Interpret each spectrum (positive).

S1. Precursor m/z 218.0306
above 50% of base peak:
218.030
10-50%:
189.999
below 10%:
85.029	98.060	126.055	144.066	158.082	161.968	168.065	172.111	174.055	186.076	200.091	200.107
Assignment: Mass differences fit C2H4 to 189.999, C4H8 to 161.968. Small ions: 126.055 C6H8NO2+, 85.029 C4H5O2+. Candidate ion formulas, none certain: C8H12NO2S2+ 0.20. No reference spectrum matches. Eluted at 94 s.

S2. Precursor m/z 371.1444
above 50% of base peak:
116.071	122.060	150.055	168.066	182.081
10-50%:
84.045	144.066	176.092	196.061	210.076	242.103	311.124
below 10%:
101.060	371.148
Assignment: Mass differences fit C2H4O2 to 311.124, C5H7NO3 to 242.103, C8H13NO5 to 168.066. Candidate ion formulas, none certain: C16H23N2O8+ 0.76. If right, neutral C16H22N2O8, [M+H]+. Assuming C16H23N2O8+: fragments: 311.124 C14H19N2O6+, 242.103 C11H16NO5+, 210.076 C10H12NO4+, 196.061 C9H10NO4+, 182.081 C9H12NO3+, 176.092 C7H14NO4+, 168.066 C8H10NO3+, 150.055 C8H8NO2+, 144.066 C6H10NO3+, 122.060 C7H8NO+, 116.071 C5H10NO2+, 101.060 C5H9O2+, 84.045 C4H6NO+. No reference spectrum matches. Eluted at 257 s.

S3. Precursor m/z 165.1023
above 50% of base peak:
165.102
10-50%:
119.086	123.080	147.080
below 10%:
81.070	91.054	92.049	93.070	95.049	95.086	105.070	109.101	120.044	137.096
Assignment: Ion C9H13N2O+, likely [M+H]+ of C9H12N2O; structure open. (p = 0.78). Eluted at 283 s.
Assigned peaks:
165.102 C9H13N2O+ precursor
123.080 C8H11O+ (CH2N2 lost)
120.044 C7H6NO+ (C2H7N lost)
109.101 C8H13+ (CN2O lost)
105.070 C8H9+ (CH4N2O lost)
95.086 C7H11+ (C2H2N2O lost)
95.049 C6H7O+ (C3H6N2 lost)
93.070 C7H9+ (C2H4N2O lost)
92.049 C6H6N+ (C3H7NO lost)
91.054 C7H7+ (C2H6N2O lost)
81.070 C6H9+ (C3H4N2O lost)

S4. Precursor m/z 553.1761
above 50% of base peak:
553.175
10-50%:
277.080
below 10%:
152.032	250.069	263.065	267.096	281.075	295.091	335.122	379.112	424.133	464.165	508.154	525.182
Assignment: Ion C21H30N4NaO12+, likely [M+Na]+ of C21H30N4O12; structure open. Class: Carboxylic acids and derivatives. Another ion of the same compound would help confirm this. (p = 0.85). Eluted at 43 s.
Assigned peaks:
553.175 C21H30N4NaO12+ precursor
525.182 C20H30N4NaO11+ (CO lost)
508.154 C20H27N3NaO11+ (CH3NO lost)
464.165 C19H27N3NaO9+ (C2H3NO3 lost)
424.133 C16H23N3NaO9+ (C5H7NO3 lost)
379.112 C15H20N2NaO8+ (C6H10N2O4 lost)
335.122 C14H20N2NaO6+
295.091 C11H16N2NaO6+
281.075 C10H14N2NaO6+
277.080 C11H14N2NaO5+
267.096 C10H16N2NaO5+
263.065 C10H12N2NaO5+
250.069 C10H13NNaO5+
152.032 C5H7NNaO3+

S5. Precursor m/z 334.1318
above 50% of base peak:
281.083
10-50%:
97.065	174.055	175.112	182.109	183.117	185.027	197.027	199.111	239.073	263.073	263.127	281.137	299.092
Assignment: Small ions: 97.065 C6H9O+. Formula: undetermined. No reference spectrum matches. Eluted at 269 s.

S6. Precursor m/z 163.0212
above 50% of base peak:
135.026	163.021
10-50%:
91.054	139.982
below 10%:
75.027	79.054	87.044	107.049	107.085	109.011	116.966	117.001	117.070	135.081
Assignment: Mass differences fit CO to 135.026. Small ions: 91.054 C7H7+. Possible markers: 91.054 (benzyl or tropylium). Formula: undetermined. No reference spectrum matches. Eluted at 165 s.

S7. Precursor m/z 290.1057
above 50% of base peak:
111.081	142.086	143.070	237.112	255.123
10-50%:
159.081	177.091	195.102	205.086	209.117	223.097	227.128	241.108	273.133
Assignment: Small ions: 143.070 C7H11O3+, 142.086 C7H12NO2+, 111.081 C7H11O+. Formula: undetermined. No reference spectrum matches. Eluted at 272 s.

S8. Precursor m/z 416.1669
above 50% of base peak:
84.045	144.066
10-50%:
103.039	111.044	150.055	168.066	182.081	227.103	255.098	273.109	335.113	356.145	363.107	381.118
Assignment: Mass differences fit C2H4O2 to 356.145. Small ions: 168.066 C8H10NO3+, 144.066 C6H10NO3+, 111.044 C6H7O2+, 103.039 C4H7O3+, 84.045 C4H6NO+. Possible markers: 84.045 (glutamate or glutamine fragment). Candidate ion formulas, none certain: C17H26N3O9+ 0.19. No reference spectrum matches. Eluted at 168 s.

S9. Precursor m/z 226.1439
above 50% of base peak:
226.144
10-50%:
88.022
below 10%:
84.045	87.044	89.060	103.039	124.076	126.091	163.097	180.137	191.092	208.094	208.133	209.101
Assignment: Ion formula probably C12H20NO3+. Eluted at 68 s.

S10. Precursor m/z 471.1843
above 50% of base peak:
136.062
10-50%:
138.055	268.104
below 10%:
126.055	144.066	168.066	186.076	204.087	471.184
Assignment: Mass differences fit C8H13NO5 to 268.104. Small ions: 168.066 C8H10NO3+, 144.066 C6H10NO3+, 138.055 C7H8NO2+, 136.062 C5H6N5+, 126.055 C6H8NO2+. Possible markers: 136.062 (protonated adenine). Formula: undetermined. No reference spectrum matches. Eluted at 57 s.

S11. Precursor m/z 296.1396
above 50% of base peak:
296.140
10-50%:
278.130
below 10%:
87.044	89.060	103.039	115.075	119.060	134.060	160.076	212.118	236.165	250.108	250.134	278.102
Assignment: Ion C17H18N3O2+, likely [M+H]+ of C17H17N3O2; structure open. (p = 0.82). Eluted at 230 s.
Assigned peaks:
296.140 C17H18N3O2+ precursor
250.134 C16H16N3+ (CH2O2 lost)
212.118 C13H14N3+ (C4H4O2 lost)
160.076 C10H10NO+ (C7H8N2O lost)
134.060 C8H8NO+ (C9H10N2O lost)
119.060 C7H7N2+ (C10H11NO2 lost)
115.075 C6H11O2+ (C11H7N3 lost)
87.044 C4H7O2+

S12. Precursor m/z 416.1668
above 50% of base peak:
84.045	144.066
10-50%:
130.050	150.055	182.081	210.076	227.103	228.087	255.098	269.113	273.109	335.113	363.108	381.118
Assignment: Candidate ion formulas, none certain: C17H26N3O9+ 0.89. If right, neutral C17H25N3O9, [M+H]+. Assuming C17H26N3O9+: main product ions: 273.109 C11H17N2O6+, 269.113 C12H17N2O5+, 255.098 C11H15N2O5+, 228.087 C10H14NO5+, 227.103 C10H15N2O4+, 210.076 C10H12NO4+, 182.081 C9H12NO3+, 150.055 C8H8NO2+, 144.066 C6H10NO3+, 130.050 C5H8NO3+, 84.045 C4H6NO+. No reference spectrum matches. Eluted at 190 s.

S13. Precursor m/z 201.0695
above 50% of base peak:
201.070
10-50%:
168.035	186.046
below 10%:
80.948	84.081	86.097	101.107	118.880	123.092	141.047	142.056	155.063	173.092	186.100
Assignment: Ion C8H13N2O2S+, likely [M+H]+ of C8H12N2O2S; structure open. (p = 0.85). Eluted at 41 s.
Assigned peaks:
201.070 C8H13N2O2S+ precursor
186.046 C7H10N2O2S+•
168.035 C7H8N2OS+•
155.063 C7H11N2S+ (CH2O2 lost)
123.092 C7H11N2+ (CH2O2S lost)
101.107 C5H13N2+ (C3O2S lost)
86.097 C5H12N+ (C3HNO2S lost)
84.081 C5H10N+ (C3H3NO2S lost)

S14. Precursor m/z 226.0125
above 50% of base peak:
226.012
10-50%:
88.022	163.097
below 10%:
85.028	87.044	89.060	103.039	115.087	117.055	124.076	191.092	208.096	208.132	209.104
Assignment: Small ions: 117.055 C5H9O3+, 103.039 C4H7O3+, 89.060 C4H9O2+, 87.044 C4H7O2+, 85.028 C4H5O2+. Possible markers: 89.060 (polyethylene glycol unit). Formula: undetermined. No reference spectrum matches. Eluted at 71 s.

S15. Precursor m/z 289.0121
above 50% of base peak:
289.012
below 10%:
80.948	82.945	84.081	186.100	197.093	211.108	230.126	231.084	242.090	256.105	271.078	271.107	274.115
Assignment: Small ions: 84.081 C5H10N+. Possible markers: 84.081 (lysine or pipecolate immonium). Formula: undetermined. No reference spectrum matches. Eluted at 45 s.

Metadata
Source given for the study: environmental samples
Mass spectrometer: Q Exactive
Study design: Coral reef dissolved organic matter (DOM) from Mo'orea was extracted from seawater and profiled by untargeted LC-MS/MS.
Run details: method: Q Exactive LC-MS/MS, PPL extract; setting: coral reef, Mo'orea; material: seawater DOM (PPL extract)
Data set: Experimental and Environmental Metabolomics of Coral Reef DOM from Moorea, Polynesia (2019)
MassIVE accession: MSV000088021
